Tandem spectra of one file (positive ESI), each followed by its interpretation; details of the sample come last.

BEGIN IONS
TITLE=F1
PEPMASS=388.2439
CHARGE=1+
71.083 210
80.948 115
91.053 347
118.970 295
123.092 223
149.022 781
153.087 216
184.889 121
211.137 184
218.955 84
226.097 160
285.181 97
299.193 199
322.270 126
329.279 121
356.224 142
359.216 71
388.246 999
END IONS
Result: Fragments with one fitting formula: 123.092 C7H11N2+, 91.053 C7H7+. Commonly read as 91.053 (benzyl or tropylium), though other structures fit. No formula scored well. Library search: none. Observed at 1198 s.

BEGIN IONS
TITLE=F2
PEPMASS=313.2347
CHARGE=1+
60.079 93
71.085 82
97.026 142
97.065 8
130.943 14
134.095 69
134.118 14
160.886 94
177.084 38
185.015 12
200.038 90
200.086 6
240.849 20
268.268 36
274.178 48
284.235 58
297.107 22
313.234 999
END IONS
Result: Fragments with one fitting formula: 134.118 C6H16NO2+, 71.085 C5H11+. No formula scored well. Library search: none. Observed at 1195 s.

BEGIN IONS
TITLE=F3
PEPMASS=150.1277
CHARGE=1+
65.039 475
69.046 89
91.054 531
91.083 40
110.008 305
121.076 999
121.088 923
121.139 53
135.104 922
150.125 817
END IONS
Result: Mass differences fit C3H9N to 91.054. Fragments with one fitting formula: 91.054 C7H7+, 65.039 C5H5+. Commonly read as 91.054 (benzyl or tropylium), though other structures fit. No formula scored well. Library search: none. Observed at 1203 s.

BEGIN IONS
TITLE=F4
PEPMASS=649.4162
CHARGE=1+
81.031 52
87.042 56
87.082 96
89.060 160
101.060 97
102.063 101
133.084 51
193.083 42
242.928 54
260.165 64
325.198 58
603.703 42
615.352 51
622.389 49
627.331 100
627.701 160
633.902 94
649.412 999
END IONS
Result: Fragments with one fitting formula: 101.060 C5H9O2+, 89.060 C4H9O2+. Commonly read as 89.060 (polyethylene glycol unit), though other structures fit. No formula scored well. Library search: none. Observed at 1201 s.

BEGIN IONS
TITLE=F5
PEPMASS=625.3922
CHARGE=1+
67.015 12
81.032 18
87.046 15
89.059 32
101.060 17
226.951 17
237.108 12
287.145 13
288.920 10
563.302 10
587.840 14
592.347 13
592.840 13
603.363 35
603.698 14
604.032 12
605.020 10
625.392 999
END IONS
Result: Fragments with one fitting formula: 101.060 C5H9O2+, 89.059 C4H9O2+. Commonly read as 89.059 (polyethylene glycol unit), though other structures fit. No formula scored well. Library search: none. Observed at 1203 s.

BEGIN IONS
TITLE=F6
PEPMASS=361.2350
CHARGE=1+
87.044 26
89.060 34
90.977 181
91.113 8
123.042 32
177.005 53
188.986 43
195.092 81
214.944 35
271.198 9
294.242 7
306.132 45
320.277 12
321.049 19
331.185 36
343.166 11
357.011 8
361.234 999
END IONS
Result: Fragments with one fitting formula: 89.060 C4H9O2+, 87.044 C4H7O2+. Commonly read as 89.060 (polyethylene glycol unit), though other structures fit. No formula scored well. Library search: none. Observed at 1189 s.

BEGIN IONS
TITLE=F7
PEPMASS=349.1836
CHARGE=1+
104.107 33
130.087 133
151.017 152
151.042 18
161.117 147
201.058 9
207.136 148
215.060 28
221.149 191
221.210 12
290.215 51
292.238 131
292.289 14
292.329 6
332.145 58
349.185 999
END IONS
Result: Fragments with one fitting formula: 130.087 C6H12NO2+, 104.107 C5H14NO+. Commonly read as 104.107 (choline), though other structures fit. No formula scored well. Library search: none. Observed at 1185 s.

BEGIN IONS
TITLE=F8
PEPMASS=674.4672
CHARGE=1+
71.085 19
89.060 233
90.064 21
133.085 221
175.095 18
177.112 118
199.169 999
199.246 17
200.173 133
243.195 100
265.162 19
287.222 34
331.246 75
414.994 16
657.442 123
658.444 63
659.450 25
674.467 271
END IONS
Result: Likely CCCCCCCCCC(=O)OCCOCCOCCOCCOCCOCCOCCOCCOCCOCCOCCO (C32H64O13, [M+NH4]+). Class: Fatty Acyls. Observed at 1171 s.
Structure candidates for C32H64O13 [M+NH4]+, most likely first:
  CCCCCCCCCC(=O)OCCOCCOCCOCCOCCOCCOCCOCCOCCOCCOCCO: 75%
  something else: 25%
Assigned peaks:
  89.060 C4H9O2+
  133.085 C6H13O3+
  177.112 C8H17O4+
  199.169 C12H23O2+
  243.195 C14H27O3+
  657.442 C32H65O13+ (NH3 lost)
  674.467 precursor

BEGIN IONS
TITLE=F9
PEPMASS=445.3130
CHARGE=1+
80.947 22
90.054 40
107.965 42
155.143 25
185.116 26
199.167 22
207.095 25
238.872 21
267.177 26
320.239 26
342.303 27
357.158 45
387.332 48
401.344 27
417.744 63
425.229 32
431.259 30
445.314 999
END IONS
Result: Best ion formula, uncertain: C22H46NaO7+. Another ion of the same compound would help confirm this. Observed at 1179 s.

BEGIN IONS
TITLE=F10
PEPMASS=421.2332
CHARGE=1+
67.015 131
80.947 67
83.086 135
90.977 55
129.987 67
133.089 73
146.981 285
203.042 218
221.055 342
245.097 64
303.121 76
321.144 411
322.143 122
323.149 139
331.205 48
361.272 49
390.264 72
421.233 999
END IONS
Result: Tentatively Tri(butoxyethyl)phosphate, CCCCOCCOP(=O)(OCCOCCCC)OCCOCCCC (C18H39O7P, [M+Na]+). Class: Organic phosphoric acids and derivatives. Observed at 1184 s.
Structure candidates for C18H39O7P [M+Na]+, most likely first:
  Tri(butoxyethyl)phosphate, CCCCOCCOP(=O)(OCCOCCCC)OCCOCCCC: 68%
  something else: 32%
Assigned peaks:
  67.015 C2H4NaO+
  83.086 C6H11+
  146.981 C2H5NaO4P+
  221.055 C6H15NaO5P+
  321.144 C12H27NaO6P+
  331.205 C17H32O4P+ (CH7NaO3 lost)
  421.233 precursor

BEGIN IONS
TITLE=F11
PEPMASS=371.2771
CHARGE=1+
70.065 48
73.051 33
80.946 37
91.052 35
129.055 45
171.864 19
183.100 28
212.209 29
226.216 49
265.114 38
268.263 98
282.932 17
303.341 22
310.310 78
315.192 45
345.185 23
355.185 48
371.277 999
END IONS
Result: Fragments with one fitting formula: 129.055 C6H9O3+, 70.065 C4H8N+. Commonly read as 70.065 (proline immonium), though other structures fit. No formula scored well. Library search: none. Observed at 1195 s.

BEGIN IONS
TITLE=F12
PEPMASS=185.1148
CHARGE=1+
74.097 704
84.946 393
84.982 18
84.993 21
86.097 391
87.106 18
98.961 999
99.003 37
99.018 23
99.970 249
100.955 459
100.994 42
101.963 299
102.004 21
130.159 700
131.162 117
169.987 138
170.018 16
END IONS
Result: No formula scored well. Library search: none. Observed at 1184 s.

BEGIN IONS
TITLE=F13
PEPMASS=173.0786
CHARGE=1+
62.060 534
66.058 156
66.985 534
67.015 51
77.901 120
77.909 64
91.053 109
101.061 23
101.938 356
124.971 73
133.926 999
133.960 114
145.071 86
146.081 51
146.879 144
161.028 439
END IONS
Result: Fragments with one fitting formula: 62.060 C2H8NO+. No formula scored well. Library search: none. Observed at 1181 s.

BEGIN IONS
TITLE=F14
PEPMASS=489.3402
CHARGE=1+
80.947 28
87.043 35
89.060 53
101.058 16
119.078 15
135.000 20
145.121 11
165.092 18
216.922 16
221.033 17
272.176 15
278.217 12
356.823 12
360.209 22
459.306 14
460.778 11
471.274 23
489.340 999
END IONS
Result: Fragments with one fitting formula: 165.092 C10H13O2+, 89.060 C4H9O2+, 87.043 C4H7O2+. Commonly read as 89.060 (polyethylene glycol unit), though other structures fit. No formula scored well. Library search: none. Observed at 1198 s.

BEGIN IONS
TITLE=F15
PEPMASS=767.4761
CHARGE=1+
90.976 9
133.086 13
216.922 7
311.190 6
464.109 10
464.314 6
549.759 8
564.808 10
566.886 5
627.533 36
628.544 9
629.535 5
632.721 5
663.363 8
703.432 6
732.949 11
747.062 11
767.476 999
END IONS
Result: Best ion formula, uncertain: C36H72NaO15+. Another ion of the same compound would help confirm this. Observed at 1173 s.

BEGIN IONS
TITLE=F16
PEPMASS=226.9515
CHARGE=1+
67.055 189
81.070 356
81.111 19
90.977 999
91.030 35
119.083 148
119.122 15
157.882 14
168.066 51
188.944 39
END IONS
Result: Reads as salt cluster ion (C3HO4F3Na3+). Observed at 1187 s.

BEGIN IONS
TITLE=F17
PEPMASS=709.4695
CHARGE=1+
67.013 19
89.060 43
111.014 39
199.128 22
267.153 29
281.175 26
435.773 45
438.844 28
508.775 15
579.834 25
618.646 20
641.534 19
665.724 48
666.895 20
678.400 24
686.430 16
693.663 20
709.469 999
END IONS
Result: Best ion formula, uncertain: C34H70NaO13+. Another ion of the same compound would help confirm this. Observed at 1193 s.

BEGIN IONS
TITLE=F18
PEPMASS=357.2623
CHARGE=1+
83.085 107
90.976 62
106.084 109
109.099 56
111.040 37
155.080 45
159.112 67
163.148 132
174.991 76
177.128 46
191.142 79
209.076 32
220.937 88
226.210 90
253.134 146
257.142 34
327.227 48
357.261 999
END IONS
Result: Fragments with one fitting formula: 163.148 C12H19+, 83.085 C6H11+. No formula scored well. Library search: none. Observed at 1184 s.

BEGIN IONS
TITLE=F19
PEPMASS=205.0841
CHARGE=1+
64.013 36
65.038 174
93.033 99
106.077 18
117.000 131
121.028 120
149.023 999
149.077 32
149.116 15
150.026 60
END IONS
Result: Tentatively Monobutyl phthalate, CCCCOC(=O)c1ccccc1C(=O)O (C12H14O4, [M+H-H2O]+). Class: Benzene and substituted derivatives. Observed at 1171 s.
Structure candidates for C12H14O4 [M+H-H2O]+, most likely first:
  Monobutyl phthalate, CCCCOC(=O)c1ccccc1C(=O)O: 68%
  something else: 32%
Assigned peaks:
  65.038 C5H5+
  93.033 C6H5O+
  121.028 C7H5O2+ (C5H8O lost)
  149.023 C8H5O3+ (C4H8 lost)

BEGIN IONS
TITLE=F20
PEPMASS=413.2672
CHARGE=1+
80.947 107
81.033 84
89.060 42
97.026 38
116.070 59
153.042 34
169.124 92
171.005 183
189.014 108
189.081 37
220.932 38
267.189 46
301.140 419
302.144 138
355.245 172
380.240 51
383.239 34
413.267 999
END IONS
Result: Tentatively Diisooctyl phthalate, CC(C)CCCCCOC(=O)c1ccccc1C(=O)OCCCCCC(C)C or a related isomer (C24H38O4, [M+Na]+). Observed at 1192 s.

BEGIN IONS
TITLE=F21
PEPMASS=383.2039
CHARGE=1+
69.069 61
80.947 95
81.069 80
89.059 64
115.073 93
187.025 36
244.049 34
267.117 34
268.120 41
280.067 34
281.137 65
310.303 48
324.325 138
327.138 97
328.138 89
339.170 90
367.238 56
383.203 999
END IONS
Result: Best ion formula, uncertain: C18H32NaO7+. Observed at 1179 s.

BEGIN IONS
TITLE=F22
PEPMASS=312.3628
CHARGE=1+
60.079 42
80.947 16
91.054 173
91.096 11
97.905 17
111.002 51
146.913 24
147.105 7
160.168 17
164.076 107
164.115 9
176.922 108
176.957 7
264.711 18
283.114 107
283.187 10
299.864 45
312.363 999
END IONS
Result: Best ion formula, uncertain: C21H46N+. A better scan would help confirm this. Observed at 1201 s.

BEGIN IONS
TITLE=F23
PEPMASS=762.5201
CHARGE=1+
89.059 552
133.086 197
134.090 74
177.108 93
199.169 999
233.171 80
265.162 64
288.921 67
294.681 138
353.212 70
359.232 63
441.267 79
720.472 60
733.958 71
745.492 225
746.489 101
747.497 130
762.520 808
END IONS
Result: Best ion formula, uncertain: C36H76NO15+. Observed at 1176 s.
Assigned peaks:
  89.059 C4H9O2+
  133.086 C6H13O3+
  199.169 C12H23O2+
  353.212 C23H29O3+
  441.267 C20H41O10+
  720.472 C33H70NO15+ (C3H6 lost)
  745.492 C36H73O15+ (NH3 lost)
  746.489 C35H72NO15+ (CH4 lost)
  762.520 precursor

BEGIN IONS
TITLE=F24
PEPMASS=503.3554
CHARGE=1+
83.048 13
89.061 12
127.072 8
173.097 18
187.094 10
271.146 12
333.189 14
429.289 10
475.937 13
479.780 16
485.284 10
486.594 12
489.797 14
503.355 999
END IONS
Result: Composition C25H52NaO8+; not identified further. Another ion of the same compound would help confirm this. Observed at 1203 s.

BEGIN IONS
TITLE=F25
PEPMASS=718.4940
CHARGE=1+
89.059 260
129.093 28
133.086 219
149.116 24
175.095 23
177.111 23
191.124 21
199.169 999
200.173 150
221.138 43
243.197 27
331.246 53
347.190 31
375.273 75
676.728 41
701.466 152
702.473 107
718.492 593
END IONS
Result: Tentatively CCCCCCCCCC(=O)OCCOCCOCCOCCOCCOCCOCCOCCOCCOCCOCCOCCO (C34H68O14, [M+NH4]+). Class: Fatty Acyls. Observed at 1174 s.
Structure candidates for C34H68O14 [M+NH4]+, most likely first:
  CCCCCCCCCC(=O)OCCOCCOCCOCCOCCOCCOCCOCCOCCOCCOCCOCCO: 60%
  something else: 40%
Assigned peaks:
  89.059 C4H9O2+
  133.086 C6H13O3+
  199.169 C12H23O2+
  221.138 C10H21O5+
  331.246 C18H35O5+
  375.273 C20H39O6+
  701.466 C34H69O14+ (NH3 lost)
  718.492 precursor

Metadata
Source: Homo sapiens
MS platform: 6540 Q-TOF LC/MS
This injection: time: 16 h; treatment: IL-12/IL-18 plus anti-CD3/CD28; material: MAIT cells (CD161+ TCR Va7.2+), intracellular extract
Data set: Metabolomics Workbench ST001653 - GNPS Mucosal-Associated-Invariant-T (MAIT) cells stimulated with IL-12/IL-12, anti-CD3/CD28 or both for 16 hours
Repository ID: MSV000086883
